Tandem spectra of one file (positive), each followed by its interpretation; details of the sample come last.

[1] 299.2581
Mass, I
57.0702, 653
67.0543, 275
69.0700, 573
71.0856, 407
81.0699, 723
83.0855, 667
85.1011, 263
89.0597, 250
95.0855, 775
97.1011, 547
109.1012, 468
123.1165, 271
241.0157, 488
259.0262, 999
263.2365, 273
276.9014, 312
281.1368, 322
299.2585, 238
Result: Ion formula C18H35O3+; adduct and structure open. RT 1.3 min.
Peak assignments: 57.0702 = C4H9+; 67.0543 = C5H7+; 69.0700 = C5H9+; 71.0856 = C5H11+; 81.0699 = C6H9+; 83.0855 = C6H11+; 85.1011 = C6H13+; 95.0855 = C7H11+; 97.1011 = C7H13+; 109.1012 = C8H13+; 123.1165 = C9H15+; 263.2365 = C18H31O+ (2 H2O lost); 299.2585 = C18H35O3+ (precursor)

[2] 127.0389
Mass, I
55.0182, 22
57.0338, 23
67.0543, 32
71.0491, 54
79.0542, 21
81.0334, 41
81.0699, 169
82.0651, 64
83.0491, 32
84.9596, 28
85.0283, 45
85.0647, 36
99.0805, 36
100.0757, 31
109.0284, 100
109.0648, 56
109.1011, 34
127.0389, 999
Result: Ion formula C6H7O3+; adduct and structure open. RT 1.4 min.

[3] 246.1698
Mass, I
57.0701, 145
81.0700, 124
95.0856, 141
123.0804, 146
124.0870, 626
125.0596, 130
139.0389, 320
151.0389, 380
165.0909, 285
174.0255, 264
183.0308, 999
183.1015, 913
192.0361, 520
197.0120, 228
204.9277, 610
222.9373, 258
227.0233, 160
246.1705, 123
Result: Ion C12H24NO4+, likely [M+NH4]+ of C12H20O4; structure open. Much of the strong signal is not assigned to this ion. RT 1.5 min.

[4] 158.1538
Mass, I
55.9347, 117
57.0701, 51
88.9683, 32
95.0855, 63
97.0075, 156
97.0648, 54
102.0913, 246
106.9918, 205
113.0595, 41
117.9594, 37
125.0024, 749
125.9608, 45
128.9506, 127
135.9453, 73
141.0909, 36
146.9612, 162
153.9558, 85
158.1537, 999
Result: Tentative composition C9H20NO+. Much of the strong signal is not assigned to this ion. RT 1.5 min.

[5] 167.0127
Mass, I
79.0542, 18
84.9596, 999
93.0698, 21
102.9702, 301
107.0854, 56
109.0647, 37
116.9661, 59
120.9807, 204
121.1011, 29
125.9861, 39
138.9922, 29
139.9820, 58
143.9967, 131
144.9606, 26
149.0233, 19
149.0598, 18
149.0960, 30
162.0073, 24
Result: Reads as inorganic or metal-containing ion. RT 1.5 min.

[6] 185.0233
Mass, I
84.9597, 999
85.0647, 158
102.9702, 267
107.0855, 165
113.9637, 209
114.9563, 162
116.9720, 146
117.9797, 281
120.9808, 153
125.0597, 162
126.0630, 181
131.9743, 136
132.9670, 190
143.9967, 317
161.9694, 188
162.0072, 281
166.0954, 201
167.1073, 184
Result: No confident match or formula. RT 1.4 min.

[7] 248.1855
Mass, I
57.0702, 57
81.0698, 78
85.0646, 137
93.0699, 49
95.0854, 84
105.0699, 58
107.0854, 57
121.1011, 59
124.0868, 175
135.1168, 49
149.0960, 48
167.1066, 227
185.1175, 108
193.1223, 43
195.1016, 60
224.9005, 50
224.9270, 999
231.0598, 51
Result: Tentative composition C12H26NO4+. Much of the strong signal is not assigned to this ion. RT 1.2 min.

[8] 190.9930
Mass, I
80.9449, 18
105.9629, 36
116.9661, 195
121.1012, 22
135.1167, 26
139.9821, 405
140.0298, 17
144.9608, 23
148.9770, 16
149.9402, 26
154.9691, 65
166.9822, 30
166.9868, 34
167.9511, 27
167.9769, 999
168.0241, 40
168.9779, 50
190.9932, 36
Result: Reads as inorganic or metal-containing ion. RT 1.4 min.

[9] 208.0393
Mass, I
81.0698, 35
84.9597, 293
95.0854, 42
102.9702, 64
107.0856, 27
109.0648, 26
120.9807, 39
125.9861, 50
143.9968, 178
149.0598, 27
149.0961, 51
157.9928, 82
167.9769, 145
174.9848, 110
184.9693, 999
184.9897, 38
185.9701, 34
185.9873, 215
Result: Reads as calcium adduct ion (CaC7H10N3O2+). RT 1.4 min.

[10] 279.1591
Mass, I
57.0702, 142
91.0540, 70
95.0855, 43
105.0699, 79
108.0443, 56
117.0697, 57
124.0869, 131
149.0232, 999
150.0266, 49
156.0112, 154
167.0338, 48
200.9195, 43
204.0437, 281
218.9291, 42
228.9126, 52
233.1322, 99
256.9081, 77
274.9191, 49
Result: Ion formula C16H23O4+; adduct and structure open. This scan alone may not settle the call. RT 1.5 min.
Peak assignments: 57.0702 = C4H9+; 91.0540 = C7H7+; 95.0855 = C7H11+; 105.0699 = C8H9+; 117.0697 = C9H9+; 149.0232 = C8H5O3+; 167.0338 = C8H7O4+
Candidates for C16H22O4 [M+H]+, with the chance of each: Octyl hydrogen phthalate, CCCCCCCCOC(=O)c1ccccc1C(=O)O, p=30%; Diisobutyl phthalate, CC(C)COC(=O)c1ccccc1C(=O)OCC(C)C, p=6%; MEHP, CCCCC(CC)COC(=O)c1ccccc1C(=O)O, p=6%; Dibutyl phthalate, CCCCOC(=O)c1ccccc1C(=O)OCCCC, p=4%; not listed, p=54%

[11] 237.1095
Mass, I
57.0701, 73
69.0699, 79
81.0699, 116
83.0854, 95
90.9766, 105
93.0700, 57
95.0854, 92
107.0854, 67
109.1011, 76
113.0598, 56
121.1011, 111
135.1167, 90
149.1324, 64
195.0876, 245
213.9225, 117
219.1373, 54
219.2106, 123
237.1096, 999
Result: Tentative composition C11H18NaO4+. The call may need more than this one scan. RT 1.5 min.
Peak assignments: 57.0701 = C4H9+; 69.0699 = C5H9+; 81.0699 = C6H9+; 83.0854 = C6H11+; 93.0700 = C7H9+; 95.0854 = C7H11+; 107.0854 = C8H11+; 109.1011 = C8H13+; 113.0598 = C6H9O2+; 135.1167 = C10H15+; 237.1096 = C11H18NaO4+ (precursor)

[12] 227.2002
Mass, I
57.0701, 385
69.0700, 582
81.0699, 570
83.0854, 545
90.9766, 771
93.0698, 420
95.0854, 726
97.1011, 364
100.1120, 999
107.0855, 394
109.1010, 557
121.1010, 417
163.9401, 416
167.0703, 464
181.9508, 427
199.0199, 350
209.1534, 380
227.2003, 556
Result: Ion formula C14H27O2+; adduct and structure open. RT 1.4 min.
Peak assignments: 57.0701 = C4H9+; 69.0700 = C5H9+; 81.0699 = C6H9+; 83.0854 = C6H11+; 93.0698 = C7H9+; 95.0854 = C7H11+; 97.1011 = C7H13+; 107.0855 = C8H11+; 109.1010 = C8H13+; 227.2003 = C14H27O2+ (precursor)

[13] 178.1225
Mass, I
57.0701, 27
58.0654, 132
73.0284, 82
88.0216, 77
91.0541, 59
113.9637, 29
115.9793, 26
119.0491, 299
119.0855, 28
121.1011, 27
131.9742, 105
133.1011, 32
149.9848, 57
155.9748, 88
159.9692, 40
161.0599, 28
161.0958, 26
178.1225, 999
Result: Ion C11H16NO+, likely [M+H]+ of C11H15NO; structure open. RT 1.5 min.
Peak assignments: 57.0701 = C4H9+; 58.0654 = C3H8N+; 91.0541 = C7H7+ (C4H9NO lost); 119.0491 = C8H7O+ (C3H9N lost); 119.0855 = C9H11+ (C2H5NO lost); 133.1011 = C10H13+ (CH3NO lost); 161.0958 = C11H13O+ (NH3 lost); 178.1225 = C11H16NO+ (precursor)

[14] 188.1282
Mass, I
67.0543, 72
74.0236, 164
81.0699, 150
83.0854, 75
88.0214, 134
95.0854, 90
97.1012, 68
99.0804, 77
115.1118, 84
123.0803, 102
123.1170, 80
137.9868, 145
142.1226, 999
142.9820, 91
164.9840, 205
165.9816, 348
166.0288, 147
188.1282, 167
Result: Ion C9H18NO3+, likely [M+H]+ of C9H17NO3; structure open. RT 1.5 min.
Peak assignments: 67.0543 = C5H7+; 74.0236 = C2H4NO2+; 81.0699 = C6H9+; 83.0854 = C6H11+; 95.0854 = C7H11+ (C2H7NO3 lost); 97.1012 = C7H13+ (C2H5NO3 lost); 99.0804 = C6H11O+ (C3H7NO2 lost); 115.1118 = C7H15O+ (C2H3NO2 lost); 123.0803 = C8H11O+ (CH7NO2 lost); 142.1226 = C8H16NO+ (CH2O2 lost); 188.1282 = C9H18NO3+ (precursor)

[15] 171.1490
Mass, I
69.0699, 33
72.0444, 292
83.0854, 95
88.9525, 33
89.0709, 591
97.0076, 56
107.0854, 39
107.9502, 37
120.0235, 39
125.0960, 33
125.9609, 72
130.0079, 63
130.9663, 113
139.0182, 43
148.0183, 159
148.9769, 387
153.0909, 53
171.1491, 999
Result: [M+H]+ of C9H18N2O; a weak lead is 3-Cyclohexyl-1,1-dimethylurea, CN(C)C(=O)NC1CCCCC1 or something close to it. RT 1.5 min.
Peak assignments: 69.0699 = C5H9+; 72.0444 = C3H6NO+ (C6H13N lost); 83.0854 = C6H11+ (C3H8N2O lost); 89.0709 = C3H9N2O+ (C6H10 lost); 107.0854 = C8H11+ (CH8N2O lost); 125.0960 = C8H13O+ (CH6N2 lost); 171.1491 = C9H19N2O+ (precursor)
Candidates for C9H18N2O [M+H]+, with the chance of each: 3-Cyclohexyl-1,1-dimethylurea, CN(C)C(=O)NC1CCCCC1, p=48%; not listed, p=52%

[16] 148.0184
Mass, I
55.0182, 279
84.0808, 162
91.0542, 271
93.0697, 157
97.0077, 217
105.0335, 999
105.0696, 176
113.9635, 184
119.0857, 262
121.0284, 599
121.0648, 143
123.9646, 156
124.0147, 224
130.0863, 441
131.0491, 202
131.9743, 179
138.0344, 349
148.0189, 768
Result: By mass alone: 55.0182 C3H3O+. RT 1.4 min.

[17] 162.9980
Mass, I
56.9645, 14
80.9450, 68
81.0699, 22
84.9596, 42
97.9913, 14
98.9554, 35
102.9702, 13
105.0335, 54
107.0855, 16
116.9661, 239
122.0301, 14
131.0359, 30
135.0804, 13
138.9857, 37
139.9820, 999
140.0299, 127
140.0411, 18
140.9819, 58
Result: Reads as inorganic or metal-containing ion. RT 1.3 min.

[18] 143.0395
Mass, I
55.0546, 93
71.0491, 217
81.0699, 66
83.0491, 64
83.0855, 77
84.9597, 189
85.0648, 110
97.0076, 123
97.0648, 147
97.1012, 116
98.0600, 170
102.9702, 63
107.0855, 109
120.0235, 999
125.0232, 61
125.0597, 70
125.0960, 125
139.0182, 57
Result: By mass alone: 98.0600 C5H8NO+, 97.0648 C6H9O+, 83.0491 C5H7O+, 81.0699 C6H9+, 71.0491 C4H7O+. RT 1.3 min.

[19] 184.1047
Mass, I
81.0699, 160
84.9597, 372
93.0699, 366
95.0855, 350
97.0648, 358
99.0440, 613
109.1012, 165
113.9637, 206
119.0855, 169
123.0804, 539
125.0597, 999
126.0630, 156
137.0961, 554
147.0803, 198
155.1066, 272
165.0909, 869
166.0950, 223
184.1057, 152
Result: Ion C10H15O3+, likely [M+H]+ of C10H14O3; structure open. The selected precursor is its M+1 isotope peak. RT 1.4 min.

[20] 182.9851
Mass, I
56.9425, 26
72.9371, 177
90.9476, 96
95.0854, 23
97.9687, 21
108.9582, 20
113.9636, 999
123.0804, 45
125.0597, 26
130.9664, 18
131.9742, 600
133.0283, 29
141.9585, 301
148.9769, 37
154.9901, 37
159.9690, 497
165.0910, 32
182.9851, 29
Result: Reads as inorganic or metal-containing ion. RT 1.2 min.

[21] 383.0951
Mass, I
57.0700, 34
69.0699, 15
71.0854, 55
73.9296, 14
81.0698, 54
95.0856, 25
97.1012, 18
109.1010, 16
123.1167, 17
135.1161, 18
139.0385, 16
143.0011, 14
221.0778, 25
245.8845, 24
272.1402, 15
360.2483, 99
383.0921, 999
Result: By mass alone: 139.0385 C7H7O3+, 123.1167 C9H15+, 109.1010 C8H13+, 97.1012 C7H13+, 95.0856 C7H11+, 81.0698 C6H9+, 71.0854 C5H11+, 69.0699 C5H9+, 57.0700 C4H9+. RT 1.4 min.

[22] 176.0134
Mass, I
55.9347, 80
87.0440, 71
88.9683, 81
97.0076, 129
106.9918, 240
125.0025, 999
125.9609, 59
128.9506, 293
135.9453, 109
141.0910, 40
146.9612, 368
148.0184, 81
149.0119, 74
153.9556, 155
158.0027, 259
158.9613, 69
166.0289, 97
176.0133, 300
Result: Precursor loses H2O to 158.0027. RT 1.4 min.

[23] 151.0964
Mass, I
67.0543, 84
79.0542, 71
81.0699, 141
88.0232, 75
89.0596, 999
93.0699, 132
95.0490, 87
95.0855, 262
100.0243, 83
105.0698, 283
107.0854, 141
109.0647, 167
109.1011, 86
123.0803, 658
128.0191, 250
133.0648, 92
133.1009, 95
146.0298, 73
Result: Likely Triethylene glycol, OCCOCCOCCO (C6H14O4, [M+H]+). RT 1.4 min.

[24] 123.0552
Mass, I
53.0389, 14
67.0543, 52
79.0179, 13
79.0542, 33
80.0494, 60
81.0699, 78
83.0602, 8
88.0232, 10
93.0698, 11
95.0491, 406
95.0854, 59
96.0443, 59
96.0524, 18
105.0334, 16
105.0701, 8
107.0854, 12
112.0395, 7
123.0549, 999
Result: Ion formula C6H7N2O+; adduct and structure open. RT 1.4 min.

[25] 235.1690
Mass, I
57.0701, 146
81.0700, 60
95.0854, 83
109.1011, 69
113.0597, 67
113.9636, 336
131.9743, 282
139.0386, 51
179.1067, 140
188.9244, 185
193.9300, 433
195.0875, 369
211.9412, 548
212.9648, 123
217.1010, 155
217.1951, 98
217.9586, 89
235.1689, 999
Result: Ion C15H23O2+, likely [M+H]+ of C15H22O2; structure open. Much of the strong signal is not assigned to this ion. RT 1.5 min.

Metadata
Acquired on: Q Exactive
Run type: blank
Method: C18 positive ESI Q Exactive Plus
Study: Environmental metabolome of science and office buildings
